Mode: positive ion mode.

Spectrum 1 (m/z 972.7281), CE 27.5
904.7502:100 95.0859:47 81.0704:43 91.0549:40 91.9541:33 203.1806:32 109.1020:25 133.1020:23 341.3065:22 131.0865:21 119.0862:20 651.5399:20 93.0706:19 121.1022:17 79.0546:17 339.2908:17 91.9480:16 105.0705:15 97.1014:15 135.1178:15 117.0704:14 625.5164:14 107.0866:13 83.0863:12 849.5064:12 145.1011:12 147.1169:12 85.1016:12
By mass alone: 147.1169 C11H15+, 145.1011 C11H13+, 135.1178 C10H15+, 133.1020 C10H13+, 131.0865 C10H11+, 121.1022 C9H13+, 119.0862 C9H11+, 117.0704 C9H9+, 109.1020 C8H13+, 107.0866 C8H11+, 105.0705 C8H9+, 97.1014 C7H13+, 95.0859 C7H11+, 93.0706 C7H9+, 91.0549 C7H7+, 85.1016 C6H13+, 83.0863 C6H11+, 81.0704 C6H9+, 79.0546 C6H7+. Often a marker: 91.0549 (benzyl or tropylium); isomers are possible. The spectrum may be mixed. Eluted at 20.5 min.

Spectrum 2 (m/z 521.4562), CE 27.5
95.0863:100[C7H11+] 57.0706:97[C4H9+] 71.0861:85[C5H11+] 83.0858:78[C6H11+] 91.9500:69 69.0704:68[C5H9+] 81.0705:55[C6H9+] 67.0549:47[C5H7+] 97.1019:46[C7H13+] 93.0373:38 175.9962:38 149.1348:36 124.1499:34 75.0267:31 65.9684:27
C33H61O4+; most likely C33H62O5 as [M+H-H2O]+. No structure assigned. Class: Glycerolipids. (p = 0.88). Eluted at 20.5 min.

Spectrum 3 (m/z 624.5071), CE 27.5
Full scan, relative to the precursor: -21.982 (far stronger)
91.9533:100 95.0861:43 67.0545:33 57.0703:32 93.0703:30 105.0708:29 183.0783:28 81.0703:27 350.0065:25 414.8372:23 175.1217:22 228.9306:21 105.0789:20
Ion formula probably C41H67O4+. The selected precursor is its M+1 isotope peak. Eluted at 20.5 min.

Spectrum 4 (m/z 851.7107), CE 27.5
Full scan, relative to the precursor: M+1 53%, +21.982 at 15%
851.7145:100[precursor] 595.4741:17[C39H63O4+] 573.4916:10[C37H65O4+] 91.9493:9 95.0861:8[C7H11+] 71.0861:8[C5H11+] 597.4865:6[C39H65O4+] 545.4560:5[C35H61O4+] 81.0703:5[C6H9+] 109.1022:5[C8H13+] 551.4996:4 599.5013:4 83.0862:4[C6H11+] 759.6391:4 684.7925:4 113.9263:3 128.1378:3 67.0549:3[C5H7+] 136.8559:3 277.9301:3 69.9629:3 71.8766:3
Ion formula probably C55H95O6+. Eluted at 20.6 min.

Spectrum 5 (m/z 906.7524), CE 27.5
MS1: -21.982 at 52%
906.7540:100[precursor] 95.0861:10[C7H11+] 578.5204:7 601.5134:7 650.5163:6[C42H68NO4+] 81.0703:6[C6H9+] 91.9537:6 623.4999:6 67.0547:5[C5H7+] 579.5306:5 83.0858:5[C6H11+] 600.5052:5 109.1019:5[C8H13+] 69.0704:5[C5H9+] 339.2927:4 121.1016:4[C9H13+] 135.1173:4[C10H15+] 311.2390:4[C22H31O+] 628.5292:4[C40H70NO4+] 602.5135:4[C38H68NO4+] 71.0860:4[C5H11+] 649.5114:4[C42H67NO4+•] 622.4883:4[C40H64NO4+] 312.2420:3 624.4987:3[C40H66NO4+] 97.1020:3[C7H13+] 715.9190:3 341.2934:3
Ion formula probably C58H100NO6+. (p = 0.75). Eluted at 20.6 min.

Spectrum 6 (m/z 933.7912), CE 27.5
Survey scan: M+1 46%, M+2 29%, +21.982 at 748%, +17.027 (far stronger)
315.2695:100[C22H35O+] 95.0860:92[C7H11+] 81.0703:84[C6H9+] 67.0546:58[C5H7+] 91.9532:46 69.0703:46[C5H9+] 83.0858:45[C6H11+] 121.1015:44[C9H13+] 109.1018:42[C8H13+] 135.1175:37[C10H15+] 651.5305:34 133.1018:33[C10H13+] 107.0858:32[C8H11+] 93.0702:31[C7H9+] 203.1806:31[C15H23+] 865.7245:30 601.5189:30[C39H69O4+] 97.1015:28[C7H13+] 339.2921:24[C21H39O3+] 297.2597:24[C22H33+] 217.1966:23[C16H25+] 337.2747:22[C21H37O3+] 163.1493:22[C12H19+] 123.1174:21[C9H15+] 187.1487:21[C14H19+] 131.0861:21[C10H11+] 119.0860:21[C9H11+] 185.1337:20[C14H17+]
Ion formula probably C61H105O6+. Eluted at 20.6 min.

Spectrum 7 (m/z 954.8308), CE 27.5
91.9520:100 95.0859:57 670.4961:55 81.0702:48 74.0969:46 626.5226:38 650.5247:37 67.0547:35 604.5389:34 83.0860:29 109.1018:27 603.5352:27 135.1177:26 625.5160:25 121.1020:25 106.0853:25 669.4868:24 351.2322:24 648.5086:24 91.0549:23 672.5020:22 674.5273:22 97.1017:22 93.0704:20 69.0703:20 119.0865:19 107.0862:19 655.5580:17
By mass alone: 135.1177 C10H15+, 121.1020 C9H13+, 119.0865 C9H11+, 109.1018 C8H13+, 107.0862 C8H11+, 97.1017 C7H13+, 95.0859 C7H11+, 93.0704 C7H9+, 91.0549 C7H7+, 83.0860 C6H11+, 81.0702 C6H9+, 74.0969 C4H12N+, 69.0703 C5H9+, 67.0547 C5H7+. Often a marker: 91.0549 (benzyl or tropylium); isomers are possible. The spectrum may be mixed. Eluted at 20.6 min.

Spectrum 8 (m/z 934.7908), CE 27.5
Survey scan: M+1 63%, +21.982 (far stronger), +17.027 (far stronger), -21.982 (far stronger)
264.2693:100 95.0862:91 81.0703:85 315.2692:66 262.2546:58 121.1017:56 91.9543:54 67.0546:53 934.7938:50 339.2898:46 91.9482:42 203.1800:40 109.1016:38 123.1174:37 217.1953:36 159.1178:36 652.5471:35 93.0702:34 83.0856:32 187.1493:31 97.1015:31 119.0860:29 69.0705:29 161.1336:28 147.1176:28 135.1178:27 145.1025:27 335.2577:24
Ion formula C61H105O6+; adduct and structure open. The selected precursor is its M+1 isotope peak. (p = 0.93). Eluted at 20.6 min.

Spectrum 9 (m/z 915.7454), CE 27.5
91.9539:100 915.7379:81[precursor] 81.0703:43[C6H9+] 91.9476:39 95.0860:35[C7H11+] 617.5461:29[C38H74NaO4+] 618.5480:27 123.1176:21[C9H15+] 447.8076:20 477.4352:19[C31H57O3+] 509.4680:19[C34H62NaO+] 96.0892:18 796.8060:18 67.0548:17[C5H7+] 121.1014:15[C9H13+] 83.0862:15[C6H11+] 69.0701:14[C5H9+]
Ion formula C58H100NaO6+; adduct and structure open. This ion alone may not settle the call. (p = 0.95) The spectrum may be mixed. Eluted at 20.6 min.

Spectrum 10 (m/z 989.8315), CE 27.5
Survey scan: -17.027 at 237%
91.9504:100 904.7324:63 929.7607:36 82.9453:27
Ion formula probably C63H109N2O6+. This ion alone may not settle the call. Some main peaks are unassigned, so the spectrum may be mixed. Eluted at 20.6 min.

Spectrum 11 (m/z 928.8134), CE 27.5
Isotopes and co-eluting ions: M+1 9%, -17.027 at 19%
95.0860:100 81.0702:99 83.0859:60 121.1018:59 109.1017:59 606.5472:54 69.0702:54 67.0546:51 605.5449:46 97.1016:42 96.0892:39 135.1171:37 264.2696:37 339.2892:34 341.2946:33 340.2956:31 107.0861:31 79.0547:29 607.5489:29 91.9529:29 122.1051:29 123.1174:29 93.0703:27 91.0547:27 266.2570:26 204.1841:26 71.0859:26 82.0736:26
Ion formula probably C59H108NO6+. The selected precursor is its M+2 isotope peak. (p = 0.72). Eluted at 20.6 min.

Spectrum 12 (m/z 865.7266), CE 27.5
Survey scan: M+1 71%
865.7283:100[precursor] 91.9503:18 563.5032:10 585.4857:8[C36H66NaO4+] 95.0861:8[C7H11+] 81.0704:8[C6H9+] 583.4686:7[C36H64NaO4+] 561.4870:7 83.0859:6[C6H11+] 623.5046:6[C39H68NaO4+] 587.5059:6 609.4844:5[C38H66NaO4+] 443.8518:5 597.4913:5 575.5129:5 738.7825:4 67.0547:4[C5H7+] 325.6991:4 283.3207:4 450.3358:4 97.1018:4[C7H13+] 69.0701:4[C5H9+]
Ion formula C54H98NaO6+; adduct and structure open. Class: Glycerolipids. (p = 0.95). Eluted at 20.6 min.

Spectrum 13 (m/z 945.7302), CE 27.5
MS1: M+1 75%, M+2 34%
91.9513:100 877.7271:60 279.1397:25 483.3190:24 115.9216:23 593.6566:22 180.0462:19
Ion formula probably C59H102KO6+. This ion alone may not settle the call. Eluted at 20.6 min.

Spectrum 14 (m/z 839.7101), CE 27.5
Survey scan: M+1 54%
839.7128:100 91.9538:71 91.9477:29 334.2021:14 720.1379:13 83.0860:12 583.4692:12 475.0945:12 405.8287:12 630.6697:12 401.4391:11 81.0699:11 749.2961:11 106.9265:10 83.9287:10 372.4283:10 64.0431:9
Ion formula C52H96NaO6+; adduct and structure open. This ion alone may not settle the call. Some main peaks are unassigned, so the spectrum may be mixed. Eluted at 20.6 min.

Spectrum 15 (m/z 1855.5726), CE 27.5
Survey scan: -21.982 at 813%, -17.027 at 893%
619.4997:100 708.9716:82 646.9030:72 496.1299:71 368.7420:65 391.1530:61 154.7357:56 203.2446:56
Ion formula probably C120H208NO12+. This ion alone may not settle the call. Some main peaks are unassigned, so the spectrum may be mixed. Eluted at 20.6 min.

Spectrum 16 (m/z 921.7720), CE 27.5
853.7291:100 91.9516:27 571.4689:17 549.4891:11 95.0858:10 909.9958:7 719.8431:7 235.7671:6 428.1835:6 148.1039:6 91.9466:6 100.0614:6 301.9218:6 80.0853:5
Ion formula probably C59H102NO6+. The spectrum may be mixed. Eluted at 20.6 min.

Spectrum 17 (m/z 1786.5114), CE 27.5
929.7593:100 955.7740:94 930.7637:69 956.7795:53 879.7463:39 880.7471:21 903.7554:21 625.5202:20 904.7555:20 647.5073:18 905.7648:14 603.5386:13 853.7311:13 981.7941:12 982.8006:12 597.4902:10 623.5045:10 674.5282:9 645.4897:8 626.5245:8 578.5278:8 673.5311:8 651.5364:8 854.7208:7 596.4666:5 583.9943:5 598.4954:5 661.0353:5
Ion formula probably C116H201O12+. This ion alone may not settle the call. Some main peaks are unassigned, so the spectrum may be mixed. Eluted at 20.7 min.

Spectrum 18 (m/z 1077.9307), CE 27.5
184.0741:100[C5H15NO4P+] 86.0967:7[C5H12N+] 125.0002:4[C2H6O4P+] 91.9523:3 104.1075:1 264.2697:1
Ion formula probably C65H126N2O7P+. (p = 0.64). Eluted at 20.7 min.

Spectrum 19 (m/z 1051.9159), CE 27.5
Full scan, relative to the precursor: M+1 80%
184.0741:100[C5H15NO4P+] 86.0967:7[C5H12N+] 125.0002:3 91.9529:3 264.2699:1
C63H124N2O7P+; most likely C63H120NO7P as [M+NH4]+. No structure assigned. (p = 0.72). Eluted at 20.7 min.
Ranked candidates for C63H123N2O7P [M+H]+: CCCCCCCCC=CCCCCCCCCCCCCCC(=O)OC(C=CCCCCCCCCCCCCC)C(COP(=O)([O-])OCC[N+](C)(C)C)NC(=O)CCCCCCCCCCCCCCC, p=0.06 | CCCCCCCCC=CCCCCCCCCCCCC(=O)OC(C=CCCCCCCCCCCCCC)C(COP(=O)([O-])OCC[N+](C)(C)C)NC(=O)CCCCCCCCCCCCCCCCC, p=0.04 | not listed, p=0.90

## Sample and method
Mass spectrometer: Thermo Q Exactive Orbitrap
This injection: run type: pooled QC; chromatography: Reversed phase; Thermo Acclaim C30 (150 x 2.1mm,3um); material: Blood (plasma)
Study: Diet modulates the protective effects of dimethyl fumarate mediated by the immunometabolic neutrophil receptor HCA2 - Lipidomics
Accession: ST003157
